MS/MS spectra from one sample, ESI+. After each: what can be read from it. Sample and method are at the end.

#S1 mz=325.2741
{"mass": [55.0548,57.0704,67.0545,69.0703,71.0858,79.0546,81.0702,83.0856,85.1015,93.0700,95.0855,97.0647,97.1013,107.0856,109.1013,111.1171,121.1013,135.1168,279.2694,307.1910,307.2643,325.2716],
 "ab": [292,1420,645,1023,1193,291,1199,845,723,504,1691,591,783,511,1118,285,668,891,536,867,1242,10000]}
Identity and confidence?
The ion is C20H37O3+. This scan alone may not settle the call. Observed at 5.1 min.
Peaks: 325.2716 = C20H37O3+ (precursor); 307.2643 = C20H35O2+ (H2O lost); 279.2694 = C19H35O+ (CH2O2 lost); 135.1168 = C10H15+; 111.1171 = C8H15+; 109.1013 = C8H13+; 107.0856 = C8H11+; 97.1013 = C7H13+; 97.0647 = C6H9O+; 95.0855 = C7H11+; 93.0700 = C7H9+; 85.1015 = C6H13+; 83.0856 = C6H11+; 81.0702 = C6H9+; 79.0546 = C6H7+; 71.0858 = C5H11+; 69.0703 = C5H9+; 67.0545 = C5H7+; 57.0704 = C4H9+; 55.0548 = C4H7+

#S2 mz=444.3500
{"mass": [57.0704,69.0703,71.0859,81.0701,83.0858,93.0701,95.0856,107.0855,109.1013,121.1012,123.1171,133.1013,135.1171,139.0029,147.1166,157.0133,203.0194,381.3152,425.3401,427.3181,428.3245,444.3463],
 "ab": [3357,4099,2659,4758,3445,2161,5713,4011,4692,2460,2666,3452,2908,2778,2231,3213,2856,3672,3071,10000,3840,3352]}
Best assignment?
By mass alone: 147.1166 C11H15+, 135.1171 C10H15+, 133.1013 C10H13+, 123.1171 C9H15+, 109.1013 C8H13+, 107.0855 C8H11+, 95.0856 C7H11+, 93.0701 C7H9+, 83.0858 C6H11+, 81.0701 C6H9+, 71.0859 C5H11+, 69.0703 C5H9+, 57.0704 C4H9+. Observed at 5.0 min.

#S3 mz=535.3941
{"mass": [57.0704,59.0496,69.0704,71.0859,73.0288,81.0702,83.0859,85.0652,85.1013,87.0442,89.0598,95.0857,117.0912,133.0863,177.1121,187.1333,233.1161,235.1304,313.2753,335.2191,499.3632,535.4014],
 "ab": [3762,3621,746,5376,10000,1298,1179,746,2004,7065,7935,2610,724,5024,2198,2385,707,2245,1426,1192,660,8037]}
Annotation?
By mass alone: 95.0857 C7H11+, 89.0598 C4H9O2+, 87.0442 C4H7O2+, 85.1013 C6H13+, 83.0859 C6H11+, 81.0702 C6H9+, 73.0288 C3H5O2+, 71.0859 C5H11+, 69.0704 C5H9+, 59.0496 C3H7O+, 57.0704 C4H9+. Tentative formulas, best first: C27H55N2O8+, score 0.09. Observed at 5.1 min.

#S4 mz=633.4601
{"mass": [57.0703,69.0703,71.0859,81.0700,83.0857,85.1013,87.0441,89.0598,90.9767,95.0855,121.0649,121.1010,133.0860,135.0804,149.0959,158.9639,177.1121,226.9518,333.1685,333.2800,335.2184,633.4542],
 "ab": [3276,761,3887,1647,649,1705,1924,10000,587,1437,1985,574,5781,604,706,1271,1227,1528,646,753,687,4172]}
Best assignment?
Best ion formula, uncertain: C34H65O10+. Another ion of the same compound would help confirm this. Observed at 5.0 min.
Peaks: 633.4542 = C34H65O10+ (precursor); 333.2800 = C22H37O2+; 333.1685 = C19H25O5+; 149.0959 = C10H13O+; 135.0804 = C9H11O+; 121.0649 = C8H9O+; 95.0855 = C7H11+; 87.0441 = C4H7O2+; 85.1013 = C6H13+; 83.0857 = C6H11+; 81.0700 = C6H9+; 71.0859 = C5H11+; 69.0703 = C5H9+; 57.0703 = C4H9+

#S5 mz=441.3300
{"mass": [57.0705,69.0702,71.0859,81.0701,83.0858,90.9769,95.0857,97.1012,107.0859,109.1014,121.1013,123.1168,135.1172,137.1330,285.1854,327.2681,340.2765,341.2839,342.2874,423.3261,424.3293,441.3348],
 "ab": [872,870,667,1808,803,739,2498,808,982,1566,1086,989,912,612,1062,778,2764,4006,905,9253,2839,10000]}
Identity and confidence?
By mass alone: 137.1330 C10H17+, 135.1172 C10H15+, 123.1168 C9H15+, 109.1014 C8H13+, 107.0859 C8H11+, 97.1012 C7H13+, 95.0857 C7H11+, 83.0858 C6H11+, 81.0701 C6H9+, 71.0859 C5H11+, 69.0702 C5H9+, 57.0705 C4H9+. Observed at 5.1 min.

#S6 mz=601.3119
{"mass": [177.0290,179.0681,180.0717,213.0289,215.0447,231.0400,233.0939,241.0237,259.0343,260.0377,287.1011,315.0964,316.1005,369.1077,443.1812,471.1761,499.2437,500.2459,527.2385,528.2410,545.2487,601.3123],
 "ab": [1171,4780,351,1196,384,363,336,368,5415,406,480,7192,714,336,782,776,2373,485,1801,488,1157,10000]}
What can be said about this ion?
Likely formula C28H51O10P ([M+Na]+, ion C28H51NaO10P+). Observed at 5.0 min.
Peaks: 601.3123 = C28H51NaO10P+ (precursor); 545.2487 = C24H43NaO10P+ (C4H8 lost); 527.2385 = C24H41NaO9P+ (C4H10O lost); 471.1761 = C20H33NaO9P+; 443.1812 = C19H33NaO8P+; 369.1077 = C15H23NaO7P+; 315.0964 = C12H21NaO6P+; 287.1011 = C11H21NaO5P+; 259.0343 = C8H13NaO6P+; 241.0237 = C8H11NaO5P+; 231.0400 = C7H13NaO5P+; 215.0447 = C7H13NaO4P+; 213.0289 = C7H11NaO4P+; 179.0681 = C8H12NaO3+; 177.0290 = C4H11NaO4P+

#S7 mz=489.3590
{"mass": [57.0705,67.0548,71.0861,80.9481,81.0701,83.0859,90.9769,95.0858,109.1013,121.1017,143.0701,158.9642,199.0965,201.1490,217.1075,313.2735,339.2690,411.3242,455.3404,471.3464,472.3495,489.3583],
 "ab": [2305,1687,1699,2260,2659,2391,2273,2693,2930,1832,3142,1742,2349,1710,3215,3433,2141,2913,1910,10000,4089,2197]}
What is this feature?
Best ion formula, uncertain: C30H49O5+. Observed at 5.1 min.
Peaks: 489.3583 = C30H49O5+ (precursor); 471.3464 = C30H47O4+ (H2O lost); 411.3242 = C28H43O2+ (C2H6O3 lost); 339.2690 = C24H35O+; 313.2735 = C19H37O3+; 217.1075 = C10H17O5+; 201.1490 = C11H21O3+; 199.0965 = C10H15O4+; 143.0701 = C7H11O3+; 109.1013 = C8H13+; 95.0858 = C7H11+; 83.0859 = C6H11+; 81.0701 = C6H9+; 71.0861 = C5H11+; 67.0548 = C5H7+; 57.0705 = C4H9+

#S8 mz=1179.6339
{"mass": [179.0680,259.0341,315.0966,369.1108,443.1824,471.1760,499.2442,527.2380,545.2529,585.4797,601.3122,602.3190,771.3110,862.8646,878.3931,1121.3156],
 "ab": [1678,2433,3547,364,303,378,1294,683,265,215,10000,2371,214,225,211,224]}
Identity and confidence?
Best ion formula, uncertain: C56H102NaO20P2+. Another ion of the same compound would help confirm this. Some main peaks are unassigned, so the spectrum may be mixed. Observed at 5.1 min.

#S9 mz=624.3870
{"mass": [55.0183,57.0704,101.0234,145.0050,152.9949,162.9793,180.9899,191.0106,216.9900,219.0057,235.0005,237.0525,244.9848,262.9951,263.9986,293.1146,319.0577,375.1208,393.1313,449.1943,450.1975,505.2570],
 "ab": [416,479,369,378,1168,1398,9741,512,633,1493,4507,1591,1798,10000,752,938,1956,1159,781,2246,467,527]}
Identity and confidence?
Best ion formula, uncertain: C30H59NO10P+. Observed at 5.0 min.
Peaks: 319.0577 = C12H16O8P+; 293.1146 = C12H22O6P+; 262.9951 = C8H8O8P+; 244.9848 = C8H6O7P+; 237.0525 = C8H14O6P+; 235.0005 = C7H8O7P+; 219.0057 = C7H8O6P+; 216.9900 = C7H6O6P+; 191.0106 = C6H8O5P+; 180.9899 = C4H6O6P+; 162.9793 = C4H4O5P+; 152.9949 = C3H6O5P+; 57.0704 = C4H9+; 55.0183 = C3H3O+

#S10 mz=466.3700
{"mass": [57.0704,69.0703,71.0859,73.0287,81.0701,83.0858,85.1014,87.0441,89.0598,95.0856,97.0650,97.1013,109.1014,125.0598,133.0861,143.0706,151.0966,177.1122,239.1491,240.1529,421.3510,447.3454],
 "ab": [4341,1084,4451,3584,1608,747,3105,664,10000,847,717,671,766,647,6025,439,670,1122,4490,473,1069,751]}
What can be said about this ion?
Neutral losses: CH3NO to 421.3510. By mass alone: 109.1014 C8H13+, 97.1013 C7H13+, 95.0856 C7H11+, 89.0598 C4H9O2+, 87.0441 C4H7O2+, 85.1014 C6H13+, 83.0858 C6H11+, 81.0701 C6H9+, 73.0287 C3H5O2+, 71.0859 C5H11+, 69.0703 C5H9+, 57.0704 C4H9+. Observed at 5.0 min.

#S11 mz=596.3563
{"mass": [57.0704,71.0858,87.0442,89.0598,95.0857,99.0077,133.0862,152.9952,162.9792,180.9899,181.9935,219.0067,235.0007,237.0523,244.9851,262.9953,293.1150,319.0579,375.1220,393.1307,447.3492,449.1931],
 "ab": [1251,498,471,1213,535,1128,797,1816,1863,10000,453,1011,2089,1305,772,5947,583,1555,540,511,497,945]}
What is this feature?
Likely formula C28H51O10P ([M+NH4]+, ion C28H55NO10P+). Observed at 5.1 min.
Ranked candidates for C28H51O10P [M+NH4]+: CCCCOC(=O)CC(C(=O)OCCCC)P(=O)(OCCCC)C(CC(=O)OCCCC)C(=O)OCCCC (in silico) 16%; not listed 84%
Peaks: 319.0579 = C12H16O8P+; 293.1150 = C12H22O6P+; 262.9953 = C8H8O8P+; 244.9851 = C8H6O7P+; 237.0523 = C8H14O6P+; 235.0007 = C7H8O7P+; 180.9899 = C4H6O6P+; 162.9792 = C4H4O5P+; 152.9952 = C3H6O5P+; 133.0862 = C6H13O3+; 99.0077 = C4H3O3+; 95.0857 = C7H11+; 89.0598 = C4H9O2+; 87.0442 = C4H7O2+; 71.0858 = C5H11+; 57.0704 = C4H9+

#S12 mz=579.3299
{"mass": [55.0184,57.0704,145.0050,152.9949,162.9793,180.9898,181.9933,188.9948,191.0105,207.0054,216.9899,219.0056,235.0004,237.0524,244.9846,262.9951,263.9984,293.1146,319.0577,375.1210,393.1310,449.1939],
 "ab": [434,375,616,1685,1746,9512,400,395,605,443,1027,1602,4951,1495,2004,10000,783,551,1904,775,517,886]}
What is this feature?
Best ion formula, uncertain: C28H52O10P+. Observed at 5.0 min.
Peaks: 449.1939 = C20H34O9P+; 393.1310 = C16H26O9P+; 293.1146 = C12H22O6P+; 262.9951 = C8H8O8P+; 244.9846 = C8H6O7P+; 237.0524 = C8H14O6P+; 235.0004 = C7H8O7P+; 219.0056 = C7H8O6P+; 216.9899 = C7H6O6P+; 207.0054 = C6H8O6P+; 191.0105 = C6H8O5P+; 180.9898 = C4H6O6P+; 162.9793 = C4H4O5P+; 152.9949 = C3H6O5P+; 145.0050 = C5H6O3P+; 55.0184 = C3H3O+

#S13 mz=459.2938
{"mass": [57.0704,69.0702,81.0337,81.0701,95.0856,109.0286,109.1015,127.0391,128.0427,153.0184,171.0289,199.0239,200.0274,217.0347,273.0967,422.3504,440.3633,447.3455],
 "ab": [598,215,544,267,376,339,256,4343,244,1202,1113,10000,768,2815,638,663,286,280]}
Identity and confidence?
Likely formula C24H42O8 ([M+H]+, ion C24H43O8+). Class: Carboxylic acids and derivatives. This scan alone may not settle the call. Observed at 5.0 min.
Ranked candidates for C24H42O8 [M+H]+: tetrabutyl butane-1,2,3,4-tetracarboxylate, CCCCOC(=O)CC(C(=O)OCCCC)C(CC(=O)OCCCC)C(=O)OCCCC 30%; tetrakis(2-methylpropyl) butane-1,2,3,4-tetracarboxylate, CC(C)COC(=O)CC(C(=O)OCC(C)C)C(CC(=O)OCC(C)C)C(=O)OCC(C)C 10%; tetrabutan-2-yl butane-1,2,3,4-tetracarboxylate, CCC(C)OC(=O)CC(C(=O)OC(C)CC)C(CC(=O)OC(C)CC)C(=O)OC(C)CC 4%; tetratert-butyl butane-1,2,3,4-tetracarboxylate, CC(C)(C)OC(=O)CC(C(=O)OC(C)(C)C)C(CC(=O)OC(C)(C)C)C(=O)OC(C)(C)C 3%; not listed 53%
Peaks: 273.0967 = C12H17O7+; 217.0347 = C8H9O7+; 199.0239 = C8H7O6+; 171.0289 = C7H7O5+; 153.0184 = C7H5O4+; 127.0391 = C6H7O3+; 81.0337 = C5H5O+; 57.0704 = C4H9+

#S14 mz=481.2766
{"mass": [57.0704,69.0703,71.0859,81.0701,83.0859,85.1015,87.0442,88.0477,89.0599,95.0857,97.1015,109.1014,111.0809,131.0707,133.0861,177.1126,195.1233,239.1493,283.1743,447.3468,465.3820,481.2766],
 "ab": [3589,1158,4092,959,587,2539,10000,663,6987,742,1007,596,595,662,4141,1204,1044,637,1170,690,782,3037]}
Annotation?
Likely formula C24H42O8 ([M+Na]+, ion C24H42NaO8+). Class: Carboxylic acids and derivatives. Another ion of the same compound would help confirm this. Observed at 5.1 min.
Peaks: 481.2766 = C24H42NaO8+ (precursor); 283.1743 = C12H27O7+; 239.1493 = C10H23O6+; 195.1233 = C8H19O5+; 177.1126 = C8H17O4+; 133.0861 = C6H13O3+; 131.0707 = C6H11O3+; 111.0809 = C7H11O+; 109.1014 = C8H13+; 97.1015 = C7H13+; 95.0857 = C7H11+; 89.0599 = C4H9O2+; 87.0442 = C4H7O2+; 85.1015 = C6H13+; 83.0859 = C6H11+; 81.0701 = C6H9+; 71.0859 = C5H11+; 69.0703 = C5H9+; 57.0704 = C4H9+

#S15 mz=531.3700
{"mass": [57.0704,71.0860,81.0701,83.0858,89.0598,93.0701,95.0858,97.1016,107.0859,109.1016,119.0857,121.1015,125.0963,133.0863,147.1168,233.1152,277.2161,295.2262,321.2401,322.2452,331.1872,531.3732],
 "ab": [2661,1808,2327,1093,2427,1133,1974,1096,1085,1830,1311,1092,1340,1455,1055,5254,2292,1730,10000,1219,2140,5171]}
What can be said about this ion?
By mass alone: 147.1168 C11H15+, 119.0857 C9H11+, 109.1016 C8H13+, 107.0859 C8H11+, 97.1016 C7H13+, 95.0858 C7H11+, 93.0701 C7H9+, 89.0598 C4H9O2+, 83.0858 C6H11+, 81.0701 C6H9+, 71.0860 C5H11+, 57.0704 C4H9+. Observed at 5.1 min.

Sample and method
Source: Homo sapiens
MS platform: Q Exactive
Study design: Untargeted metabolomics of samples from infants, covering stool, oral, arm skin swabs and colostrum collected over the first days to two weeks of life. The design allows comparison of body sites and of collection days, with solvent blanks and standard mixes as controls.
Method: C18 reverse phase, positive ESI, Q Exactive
Time: day 2
Material: arm skin swab
Extract: ethanol-water (9:1)
